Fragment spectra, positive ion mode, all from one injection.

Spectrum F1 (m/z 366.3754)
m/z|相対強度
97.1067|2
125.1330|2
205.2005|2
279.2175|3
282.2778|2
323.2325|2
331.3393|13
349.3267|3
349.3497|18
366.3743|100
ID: The ion is C24H48NO+. A better scan would help confirm this. Confidence 0.94. Elutes at 26.7 min.
Annotated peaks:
- 366.3743 = precursor
- 349.3497 = C24H45O+
- 331.3393 = C24H43+
- 125.1330 = C9H17+

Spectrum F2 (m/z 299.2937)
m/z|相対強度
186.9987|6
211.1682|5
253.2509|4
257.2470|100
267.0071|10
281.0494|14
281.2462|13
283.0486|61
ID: [M+H]+ of C19H38O2; a weak lead is Isopropyl palmitate, CCCCCCCCCCCCCCCC(=O)OC(C)C or something close to it. Class: Fatty Acyls. Confidence 0.54. Elutes at 27.0 min.
Chance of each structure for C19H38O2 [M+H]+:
- Isopropyl palmitate, CCCCCCCCCCCCCCCC(=O)OC(C)C: 0.54
- Propyl palmitate, CCCCCCCCCCCCCCCC(=O)OCCC: 0.12
- FA 19:0, CCCCCCCCCCCCCCCCCCC(=O)O: 0.05
- none of these: 0.29
Annotated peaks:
- 257.2470 = C16H33O2+

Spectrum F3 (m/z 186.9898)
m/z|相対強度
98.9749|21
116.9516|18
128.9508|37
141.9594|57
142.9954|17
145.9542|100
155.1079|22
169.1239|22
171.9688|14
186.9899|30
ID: Likely inorganic or metal-containing ion. Confidence 0.80. Elutes at 27.2 min.

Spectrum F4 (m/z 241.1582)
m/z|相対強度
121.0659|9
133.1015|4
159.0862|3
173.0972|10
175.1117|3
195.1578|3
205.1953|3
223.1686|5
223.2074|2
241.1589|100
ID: The ion is C17H21O+. Elutes at 27.2 min.

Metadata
Acquired on: TripleTOF 5600
Method: TripleTOF 5600+ positive, Phenyl-Hexyl nanoLC
Treatment: 5.13 M NaCl
Run type: medium control
Material: culture medium
Study: Untargeted Metabolomics of cell-free extracts from Aspergillus sydowii grown under low- and high-salt conditions
MassIVE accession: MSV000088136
